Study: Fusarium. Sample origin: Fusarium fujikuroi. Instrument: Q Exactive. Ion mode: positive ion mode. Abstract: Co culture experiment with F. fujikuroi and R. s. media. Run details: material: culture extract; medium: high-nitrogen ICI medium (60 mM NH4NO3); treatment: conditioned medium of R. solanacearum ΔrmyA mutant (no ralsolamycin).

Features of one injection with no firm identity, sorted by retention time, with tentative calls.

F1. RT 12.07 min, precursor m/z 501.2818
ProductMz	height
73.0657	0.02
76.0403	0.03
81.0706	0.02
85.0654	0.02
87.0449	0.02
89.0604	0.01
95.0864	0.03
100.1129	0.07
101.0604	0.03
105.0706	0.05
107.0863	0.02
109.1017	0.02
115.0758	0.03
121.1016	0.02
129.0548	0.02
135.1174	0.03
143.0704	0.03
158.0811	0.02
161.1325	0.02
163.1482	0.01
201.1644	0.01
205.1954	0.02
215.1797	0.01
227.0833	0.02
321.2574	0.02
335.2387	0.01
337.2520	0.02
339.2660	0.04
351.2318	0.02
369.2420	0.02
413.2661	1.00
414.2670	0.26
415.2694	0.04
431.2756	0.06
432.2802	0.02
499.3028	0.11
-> Likely formula C27H42O7 ([M+Na]+, ion C27H42NaO7+).
Ranked candidates for C27H42O7 [M+Na]+: CC(=O)C(=O)OC1CCC2(C)C(C1)CC(O)C1C2CC(O)C2(C)C(C(C)CCC(=O)O)CCC12 (16%); COC(=O)CCC(C)C1CCC2C3C(OC=O)CC4CC(O)CCC4(C)C3CC(OC=O)C12C (4%); something else (80%)
Peaks: 105.0706 C8H9+; 413.2661 C24H38NaO4+ (C3H4O3 lost)

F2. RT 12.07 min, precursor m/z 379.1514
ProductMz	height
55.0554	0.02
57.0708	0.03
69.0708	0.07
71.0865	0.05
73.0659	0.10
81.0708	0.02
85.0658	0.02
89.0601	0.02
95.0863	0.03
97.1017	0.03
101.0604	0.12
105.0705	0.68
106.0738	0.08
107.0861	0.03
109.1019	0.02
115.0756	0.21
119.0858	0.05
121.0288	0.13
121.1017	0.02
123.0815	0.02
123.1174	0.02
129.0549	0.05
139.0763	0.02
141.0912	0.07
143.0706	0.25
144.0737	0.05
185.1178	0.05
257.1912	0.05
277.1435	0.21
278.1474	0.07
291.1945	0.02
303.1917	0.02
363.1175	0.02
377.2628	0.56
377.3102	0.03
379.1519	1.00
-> Fragments with one fitting formula: 119.0858 C9H11+, 105.0705 C8H9+, 101.0604 C5H9O2+, 73.0659 C4H9O+, 71.0865 C5H11+, 69.0708 C5H9+.

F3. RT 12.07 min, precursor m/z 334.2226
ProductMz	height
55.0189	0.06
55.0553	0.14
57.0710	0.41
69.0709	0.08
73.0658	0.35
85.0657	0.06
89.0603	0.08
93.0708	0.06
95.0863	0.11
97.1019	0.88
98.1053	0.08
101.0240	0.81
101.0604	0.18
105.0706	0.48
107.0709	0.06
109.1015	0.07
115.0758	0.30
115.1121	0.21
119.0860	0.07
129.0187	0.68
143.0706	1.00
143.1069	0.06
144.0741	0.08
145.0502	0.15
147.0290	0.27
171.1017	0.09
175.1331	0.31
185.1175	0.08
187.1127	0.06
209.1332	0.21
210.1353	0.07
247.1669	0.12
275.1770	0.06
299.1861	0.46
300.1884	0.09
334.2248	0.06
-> Tentative composition C16H32NO6+.
Ranked candidates for C16H28O6 [M+NH4]+: CC(=O)OCC(=O)OCC(C)(C)C1OCC(C)(C)C(C)(C)O1 (10%); 12-(3-carboxypropanoyloxy)dodecanoic acid, O=C(O)CCCCCCCCCCCOC(=O)CCC(=O)O (6%); CC1(CCCCCCCCC(=O)O)CC(C)(CC(=O)O)OO1 (3%); something else (81%)
Peaks: 55.0189 C3H3O+; 55.0553 C4H7+; 57.0710 C4H9+; 69.0709 C5H9+; 73.0658 C4H9O+; 85.0657 C5H9O+; 89.0603 C4H9O2+; 93.0708 C7H9+; 95.0863 C7H11+; 97.1019 C7H13+; 101.0240 C4H5O3+; 101.0604 C5H9O2+; 105.0706 C8H9+; 107.0709 C4H11O3+; 109.1015 C8H13+; 115.0758 C6H11O2+; 115.1121 C7H15O+; 119.0860 C9H11+; 129.0187 C5H5O4+; 143.1069 C8H15O2+; 145.0502 C6H9O4+; 147.0290 C5H7O5+; 171.1017 C9H15O3+; 175.1331 C9H19O3+; 185.1175 C10H17O3+; 187.1127 C13H15O+; 299.1861 C16H27O5+ (H2O + NH3 lost); 334.2248 C16H32NO6+ precursor

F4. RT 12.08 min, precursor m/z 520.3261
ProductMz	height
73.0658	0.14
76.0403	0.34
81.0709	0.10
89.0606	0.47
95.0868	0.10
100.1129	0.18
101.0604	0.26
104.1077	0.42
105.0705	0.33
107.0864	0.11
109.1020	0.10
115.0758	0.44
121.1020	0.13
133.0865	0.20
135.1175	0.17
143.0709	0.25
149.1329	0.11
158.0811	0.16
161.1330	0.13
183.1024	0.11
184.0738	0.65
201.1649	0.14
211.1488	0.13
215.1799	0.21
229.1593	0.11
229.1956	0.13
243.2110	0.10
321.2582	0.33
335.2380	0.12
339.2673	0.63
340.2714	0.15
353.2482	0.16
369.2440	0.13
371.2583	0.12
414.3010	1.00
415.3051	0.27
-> Fragments with one fitting formula: 161.1330 C12H17+, 149.1329 C11H17+, 135.1175 C10H15+, 121.1020 C9H13+, 109.1020 C8H13+, 107.0864 C8H11+, 105.0705 C8H9+, 104.1077 C5H14NO+, 101.0604 C5H9O2+, 100.1129 C6H14N+, 95.0868 C7H11+, 89.0606 C4H9O2+, 81.0709 C6H9+, 76.0403 C2H6NO2+, 73.0658 C4H9O+. Possible markers: 104.1077 (choline), 89.0606 (polyethylene glycol unit).

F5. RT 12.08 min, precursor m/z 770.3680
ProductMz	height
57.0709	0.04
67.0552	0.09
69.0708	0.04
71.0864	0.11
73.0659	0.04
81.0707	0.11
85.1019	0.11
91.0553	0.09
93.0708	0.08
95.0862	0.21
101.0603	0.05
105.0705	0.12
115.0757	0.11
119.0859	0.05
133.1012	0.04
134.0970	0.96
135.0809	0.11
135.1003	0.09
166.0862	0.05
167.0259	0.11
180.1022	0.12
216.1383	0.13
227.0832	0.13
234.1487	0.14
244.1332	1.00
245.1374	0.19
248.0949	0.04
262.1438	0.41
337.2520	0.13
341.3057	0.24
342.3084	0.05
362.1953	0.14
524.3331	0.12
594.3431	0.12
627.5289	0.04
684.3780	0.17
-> Fragments with one fitting formula: 134.0970 C9H12N+, 105.0705 C8H9+, 95.0862 C7H11+, 93.0708 C7H9+, 91.0553 C7H7+, 85.1019 C6H13+, 81.0707 C6H9+, 71.0864 C5H11+, 67.0552 C5H7+.

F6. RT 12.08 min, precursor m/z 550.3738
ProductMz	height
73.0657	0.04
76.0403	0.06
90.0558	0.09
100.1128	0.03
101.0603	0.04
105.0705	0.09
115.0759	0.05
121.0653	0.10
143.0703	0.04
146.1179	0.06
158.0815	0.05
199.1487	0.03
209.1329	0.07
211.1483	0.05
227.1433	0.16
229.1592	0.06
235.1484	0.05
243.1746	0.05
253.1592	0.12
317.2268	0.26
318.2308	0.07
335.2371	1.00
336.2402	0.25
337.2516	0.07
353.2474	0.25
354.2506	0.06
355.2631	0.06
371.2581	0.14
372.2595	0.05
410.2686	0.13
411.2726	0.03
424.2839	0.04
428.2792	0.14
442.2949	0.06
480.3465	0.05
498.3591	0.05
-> Ion formula C31H52NO7+; adduct and structure open. Much of the strong signal is not assigned to this ion.

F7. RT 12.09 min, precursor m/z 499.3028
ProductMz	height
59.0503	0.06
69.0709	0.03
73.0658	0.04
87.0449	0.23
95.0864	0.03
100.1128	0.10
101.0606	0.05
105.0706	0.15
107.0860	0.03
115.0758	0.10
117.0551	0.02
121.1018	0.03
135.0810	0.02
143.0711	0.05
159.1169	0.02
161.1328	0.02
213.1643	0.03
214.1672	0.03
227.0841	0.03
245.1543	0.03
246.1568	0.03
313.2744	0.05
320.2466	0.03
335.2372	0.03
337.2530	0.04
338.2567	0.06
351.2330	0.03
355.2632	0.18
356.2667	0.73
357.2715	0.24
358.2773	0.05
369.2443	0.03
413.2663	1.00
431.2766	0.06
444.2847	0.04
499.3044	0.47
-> Likely formula C28H44O6 ([M+Na]+, ion C28H44NaO6+).
Peaks: 59.0503 C3H7O+; 87.0449 C4H7O2+; 101.0606 C5H9O2+; 105.0706 C8H9+; 115.0758 C6H11O2+; 313.2744 C19H37O3+; 413.2663 C24H38NaO4+ (C4H6O2 lost); 431.2766 C24H40NaO5+ (C4H4O lost); 499.3044 C28H44NaO6+ precursor

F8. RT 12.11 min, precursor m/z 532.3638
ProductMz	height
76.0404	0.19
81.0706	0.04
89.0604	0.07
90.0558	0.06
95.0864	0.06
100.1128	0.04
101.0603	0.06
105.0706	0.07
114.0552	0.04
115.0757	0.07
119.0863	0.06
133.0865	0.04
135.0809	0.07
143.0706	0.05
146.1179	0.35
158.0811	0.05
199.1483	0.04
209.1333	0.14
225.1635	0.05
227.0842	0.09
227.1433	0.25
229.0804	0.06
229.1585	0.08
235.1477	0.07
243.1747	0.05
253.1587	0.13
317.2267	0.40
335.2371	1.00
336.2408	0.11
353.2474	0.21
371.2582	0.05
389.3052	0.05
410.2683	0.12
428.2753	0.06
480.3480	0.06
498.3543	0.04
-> Tentative composition C31H50NO6+.

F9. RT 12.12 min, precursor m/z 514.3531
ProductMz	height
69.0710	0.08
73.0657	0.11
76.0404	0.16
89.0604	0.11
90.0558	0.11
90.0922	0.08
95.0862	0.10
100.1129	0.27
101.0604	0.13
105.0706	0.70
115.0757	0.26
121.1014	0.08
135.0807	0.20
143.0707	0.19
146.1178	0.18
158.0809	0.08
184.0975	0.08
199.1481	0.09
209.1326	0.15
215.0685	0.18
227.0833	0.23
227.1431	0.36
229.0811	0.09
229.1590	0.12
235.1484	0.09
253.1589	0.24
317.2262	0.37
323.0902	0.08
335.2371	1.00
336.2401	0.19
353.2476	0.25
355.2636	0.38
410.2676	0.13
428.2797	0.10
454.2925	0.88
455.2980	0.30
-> Fragments with one fitting formula: 121.1014 C9H13+, 105.0706 C8H9+, 101.0604 C5H9O2+, 100.1129 C6H14N+, 95.0862 C7H11+, 90.0922 C4H12NO+, 90.0558 C3H8NO2+, 89.0604 C4H9O2+, 76.0404 C2H6NO2+, 73.0657 C4H9O+, 69.0710 C5H9+.

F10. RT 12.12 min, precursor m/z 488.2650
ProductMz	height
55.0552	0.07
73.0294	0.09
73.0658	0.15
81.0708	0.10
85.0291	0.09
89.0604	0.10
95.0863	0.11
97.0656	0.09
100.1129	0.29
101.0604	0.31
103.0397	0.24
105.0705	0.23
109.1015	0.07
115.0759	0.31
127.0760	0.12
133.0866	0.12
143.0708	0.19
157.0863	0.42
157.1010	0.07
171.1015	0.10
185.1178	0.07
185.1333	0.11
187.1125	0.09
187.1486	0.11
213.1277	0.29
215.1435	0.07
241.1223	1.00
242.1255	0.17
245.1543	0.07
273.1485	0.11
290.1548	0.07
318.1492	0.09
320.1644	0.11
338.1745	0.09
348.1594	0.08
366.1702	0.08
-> Likely formula C27H37NO7 ([M+H]+, ion C27H38NO7+).
Peaks: 55.0552 C4H7+; 73.0294 C3H5O2+; 73.0658 C4H9O+; 81.0708 C6H9+; 85.0291 C4H5O2+; 95.0863 C7H11+; 97.0656 C6H9O+; 100.1129 C6H14N+; 101.0604 C5H9O2+; 103.0397 C4H7O3+; 105.0705 C8H9+; 109.1015 C8H13+; 115.0759 C6H11O2+; 127.0760 C7H11O2+; 157.0863 C8H13O3+; 157.1010 C12H13+; 171.1015 C9H15O3+; 185.1178 C10H17O3+; 185.1333 C14H17+; 187.1125 C13H15O+; 187.1486 C14H19+; 213.1277 C15H17O+; 215.1435 C15H19O+; 241.1223 C16H17O2+; 245.1543 C16H21O2+; 273.1485 C17H21O3+; 320.1644 C18H24O5+•

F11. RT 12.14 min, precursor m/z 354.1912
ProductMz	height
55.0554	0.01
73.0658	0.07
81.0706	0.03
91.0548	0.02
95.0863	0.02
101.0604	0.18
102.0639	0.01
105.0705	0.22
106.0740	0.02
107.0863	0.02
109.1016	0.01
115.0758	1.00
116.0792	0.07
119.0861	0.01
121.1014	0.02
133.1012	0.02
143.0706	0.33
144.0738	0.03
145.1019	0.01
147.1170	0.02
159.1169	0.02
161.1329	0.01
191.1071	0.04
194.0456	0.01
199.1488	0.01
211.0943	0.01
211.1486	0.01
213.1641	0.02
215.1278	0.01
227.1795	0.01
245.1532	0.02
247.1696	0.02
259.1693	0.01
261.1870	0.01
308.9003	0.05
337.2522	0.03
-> Likely formula C18H24O6 ([M+NH4]+, ion C18H28NO6+).
Peaks: 73.0658 C4H9O+; 101.0604 C5H9O2+; 105.0705 C8H9+; 115.0758 C6H11O2+; 191.1071 C12H15O2+

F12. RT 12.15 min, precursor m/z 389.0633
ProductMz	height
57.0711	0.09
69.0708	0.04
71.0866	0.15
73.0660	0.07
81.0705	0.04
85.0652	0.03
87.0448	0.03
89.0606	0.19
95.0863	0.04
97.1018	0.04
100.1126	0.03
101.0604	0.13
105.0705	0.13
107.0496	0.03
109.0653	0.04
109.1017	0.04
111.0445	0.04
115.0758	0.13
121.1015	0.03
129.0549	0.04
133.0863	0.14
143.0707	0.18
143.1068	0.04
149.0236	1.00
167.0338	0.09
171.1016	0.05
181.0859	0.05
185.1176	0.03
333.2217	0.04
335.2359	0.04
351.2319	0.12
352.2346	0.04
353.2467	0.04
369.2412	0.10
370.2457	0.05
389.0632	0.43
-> Likely formula C17H18O8 ([M+K]+, ion C17H18KO8+). A better scan would help confirm this.
Peaks: 57.0711 C4H9+; 71.0866 C5H11+; 73.0660 C4H9O+; 89.0606 C4H9O2+; 95.0863 C7H11+; 97.1018 C7H13+; 101.0604 C5H9O2+; 105.0705 C8H9+; 115.0758 C6H11O2+; 133.0863 C6H13O3+; 149.0236 C8H5O3+; 167.0338 C8H7O4+; 171.1016 C9H15O3+; 181.0859 C10H13O3+; 389.0632 C17H18KO8+ precursor

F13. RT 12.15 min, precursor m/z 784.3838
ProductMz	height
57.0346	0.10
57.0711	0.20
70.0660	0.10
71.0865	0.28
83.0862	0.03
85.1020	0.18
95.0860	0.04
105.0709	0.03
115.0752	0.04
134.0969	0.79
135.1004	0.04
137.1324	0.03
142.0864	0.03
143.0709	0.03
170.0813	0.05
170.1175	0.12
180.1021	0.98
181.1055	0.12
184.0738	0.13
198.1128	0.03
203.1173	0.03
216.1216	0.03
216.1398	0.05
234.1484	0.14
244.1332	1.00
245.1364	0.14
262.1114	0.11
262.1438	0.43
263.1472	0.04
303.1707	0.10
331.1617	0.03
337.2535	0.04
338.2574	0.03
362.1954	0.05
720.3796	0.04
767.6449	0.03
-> Fragments with one fitting formula: 134.0969 C9H12N+, 85.1020 C6H13+, 71.0865 C5H11+, 70.0660 C4H8N+, 57.0711 C4H9+, 57.0346 C3H5O+.

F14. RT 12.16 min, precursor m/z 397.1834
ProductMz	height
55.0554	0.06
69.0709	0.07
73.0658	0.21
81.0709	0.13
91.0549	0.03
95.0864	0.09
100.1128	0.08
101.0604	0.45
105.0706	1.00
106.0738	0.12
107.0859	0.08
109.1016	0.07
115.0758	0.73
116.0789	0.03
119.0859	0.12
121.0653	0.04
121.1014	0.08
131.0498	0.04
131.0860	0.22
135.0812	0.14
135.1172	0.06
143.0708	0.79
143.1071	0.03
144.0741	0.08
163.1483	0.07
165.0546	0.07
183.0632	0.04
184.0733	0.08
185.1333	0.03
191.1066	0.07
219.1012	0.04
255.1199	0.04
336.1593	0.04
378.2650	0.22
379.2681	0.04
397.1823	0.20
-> Fragments with one fitting formula: 163.1483 C12H19+, 135.1172 C10H15+, 131.0860 C10H11+, 121.1014 C9H13+, 119.0859 C9H11+, 109.1016 C8H13+, 107.0859 C8H11+, 105.0706 C8H9+, 101.0604 C5H9O2+, 100.1128 C6H14N+, 95.0864 C7H11+, 81.0709 C6H9+, 73.0658 C4H9O+, 69.0709 C5H9+, 55.0554 C4H7+. Ranked ion formulas (unconfirmed): C20H29O8+, score 0.10.

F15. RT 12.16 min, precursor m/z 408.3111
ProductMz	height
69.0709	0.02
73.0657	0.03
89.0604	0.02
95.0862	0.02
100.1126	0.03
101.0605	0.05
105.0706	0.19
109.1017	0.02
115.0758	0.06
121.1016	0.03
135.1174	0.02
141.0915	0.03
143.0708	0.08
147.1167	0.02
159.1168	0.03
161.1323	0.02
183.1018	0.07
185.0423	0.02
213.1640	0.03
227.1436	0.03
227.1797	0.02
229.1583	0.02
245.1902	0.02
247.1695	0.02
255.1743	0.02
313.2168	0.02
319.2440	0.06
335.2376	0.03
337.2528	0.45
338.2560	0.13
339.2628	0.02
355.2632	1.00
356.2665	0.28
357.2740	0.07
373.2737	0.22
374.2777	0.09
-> [M+NH4]+ of C24H38O4; best candidate, uncertain: 3a,7k-chenodeoxy-cholic-acid, CC(CCC(=O)O)C1CCC2C3C(=O)CC4CC(O)CCC4(C)C3CCC12C. Likely class: Steroids and steroid derivatives.
Ranked candidates for C24H38O4 [M+NH4]+: 3a,7k-chenodeoxy-cholic-acid, CC(CCC(=O)O)C1CCC2C3C(=O)CC4CC(O)CCC4(C)C3CCC12C (58%); 12alpha-hydroxy-3-oxo-5beta-cholan-24-oate, CC(CCC(=O)O)C1CCC2C3CCC4CC(=O)CCC4(C)C3CC(O)C12C (17%); CC(CCC(=O)O)C1CCC2C3CC(=O)C4CC(O)CCC4(C)C3CCC12C (5%); something else (20%)
Peaks: 101.0605 C5H9O2+; 105.0706 C8H9+; 115.0758 C6H11O2+; 183.1018 C10H15O3+; 319.2440 C24H31+ (H11NO4 lost); 337.2528 C24H33O+ (H9NO3 lost); 355.2632 C24H35O2+ (2 H2O + NH3 lost); 373.2737 C24H37O3+ (H2O + NH3 lost)

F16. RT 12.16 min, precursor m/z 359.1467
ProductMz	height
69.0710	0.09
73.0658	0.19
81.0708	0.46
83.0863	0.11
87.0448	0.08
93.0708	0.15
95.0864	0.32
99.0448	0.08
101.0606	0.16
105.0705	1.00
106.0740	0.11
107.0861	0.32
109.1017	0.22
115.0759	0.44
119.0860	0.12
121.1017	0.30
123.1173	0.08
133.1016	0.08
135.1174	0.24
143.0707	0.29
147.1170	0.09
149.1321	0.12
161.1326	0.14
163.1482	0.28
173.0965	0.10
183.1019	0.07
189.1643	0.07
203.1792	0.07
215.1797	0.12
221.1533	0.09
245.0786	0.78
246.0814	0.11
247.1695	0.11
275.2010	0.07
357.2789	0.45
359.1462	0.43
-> Likely formula C18H24O6 ([M+Na]+, ion C18H24NaO6+).
Peaks: 69.0710 C5H9+; 73.0658 C4H9O+; 81.0708 C6H9+; 83.0863 C6H11+; 87.0448 C4H7O2+; 93.0708 C7H9+; 95.0864 C7H11+; 99.0448 C5H7O2+; 101.0606 C5H9O2+; 105.0705 C8H9+; 107.0861 C8H11+; 109.1017 C8H13+; 115.0759 C6H11O2+; 119.0860 C9H11+; 121.1017 C9H13+; 123.1173 C9H15+; 133.1016 C10H13+; 135.1174 C10H15+; 147.1170 C11H15+; 149.1321 C11H17+; 161.1326 C12H17+; 163.1482 C12H19+; 173.0965 C12H13O+; 183.1019 C10H15O3+; 189.1643 C14H21+; 203.1792 C15H23+; 245.0786 C12H14NaO4+; 247.1695 C16H23O2+; 359.1462 C18H24NaO6+ precursor
